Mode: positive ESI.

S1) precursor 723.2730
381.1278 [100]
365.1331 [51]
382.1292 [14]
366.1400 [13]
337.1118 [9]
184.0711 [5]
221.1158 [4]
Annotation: Ion formula probably C40H44NaO11+. A better scan would help confirm this. Confidence 0.72. It comes off at 6.2 min.

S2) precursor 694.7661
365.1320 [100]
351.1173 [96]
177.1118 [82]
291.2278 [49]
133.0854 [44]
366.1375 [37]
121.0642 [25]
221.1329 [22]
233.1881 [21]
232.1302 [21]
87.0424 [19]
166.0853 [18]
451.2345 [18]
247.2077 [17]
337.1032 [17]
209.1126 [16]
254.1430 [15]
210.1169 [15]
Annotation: No confident formula. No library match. It comes off at 6.8 min.

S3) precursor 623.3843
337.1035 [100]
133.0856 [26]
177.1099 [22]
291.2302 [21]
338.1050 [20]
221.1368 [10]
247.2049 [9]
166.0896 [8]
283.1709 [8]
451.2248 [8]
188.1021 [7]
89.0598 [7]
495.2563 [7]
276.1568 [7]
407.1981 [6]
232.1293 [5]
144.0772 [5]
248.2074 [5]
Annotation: By mass alone: 133.0856 C6H13O3+, 89.0598 C4H9O2+. Possible markers: 133.0856 (polyethylene glycol unit). No confident formula. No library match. It comes off at 6.8 min.

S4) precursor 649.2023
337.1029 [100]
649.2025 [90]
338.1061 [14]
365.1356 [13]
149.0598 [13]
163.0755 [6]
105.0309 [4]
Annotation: Candidate ion formulas, none certain: C36H34NaO10+, score 0.18. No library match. It comes off at 8.0 min.

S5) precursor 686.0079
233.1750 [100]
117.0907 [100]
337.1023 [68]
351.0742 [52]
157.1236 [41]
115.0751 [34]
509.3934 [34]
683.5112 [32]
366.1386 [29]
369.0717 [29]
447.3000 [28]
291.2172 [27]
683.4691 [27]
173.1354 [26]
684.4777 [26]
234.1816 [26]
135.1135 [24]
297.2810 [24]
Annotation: By mass alone: 117.0907 C6H13O2+, 115.0751 C6H11O2+. No confident formula. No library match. It comes off at 9.1 min.

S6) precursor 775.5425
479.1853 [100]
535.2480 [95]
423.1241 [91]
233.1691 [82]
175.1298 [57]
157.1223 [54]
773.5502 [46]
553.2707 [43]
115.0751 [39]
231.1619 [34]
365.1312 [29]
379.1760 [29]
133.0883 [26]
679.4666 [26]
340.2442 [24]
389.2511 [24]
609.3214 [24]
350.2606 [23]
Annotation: By mass alone: 157.1223 C9H17O2+, 115.0751 C6H11O2+. No confident formula. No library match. It comes off at 9.8 min.

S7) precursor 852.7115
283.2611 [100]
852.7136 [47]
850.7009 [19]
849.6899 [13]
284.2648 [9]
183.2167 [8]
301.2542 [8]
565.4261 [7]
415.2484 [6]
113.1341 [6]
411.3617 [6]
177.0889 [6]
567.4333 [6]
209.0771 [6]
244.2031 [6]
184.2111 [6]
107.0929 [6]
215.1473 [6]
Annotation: No confident formula. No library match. It comes off at 10.5 min.

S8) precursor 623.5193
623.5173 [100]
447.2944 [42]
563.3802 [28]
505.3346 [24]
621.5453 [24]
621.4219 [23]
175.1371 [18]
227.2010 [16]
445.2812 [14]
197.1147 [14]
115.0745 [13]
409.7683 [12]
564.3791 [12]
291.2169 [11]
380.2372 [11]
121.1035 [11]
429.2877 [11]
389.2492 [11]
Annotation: No confident formula. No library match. It comes off at 11.2 min.

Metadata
Source: Homo sapiens
Acquired on: maXis
Study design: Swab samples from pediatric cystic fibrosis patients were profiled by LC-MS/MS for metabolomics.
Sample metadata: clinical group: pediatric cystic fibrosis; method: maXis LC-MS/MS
Title: Pediatric CF samples
Repository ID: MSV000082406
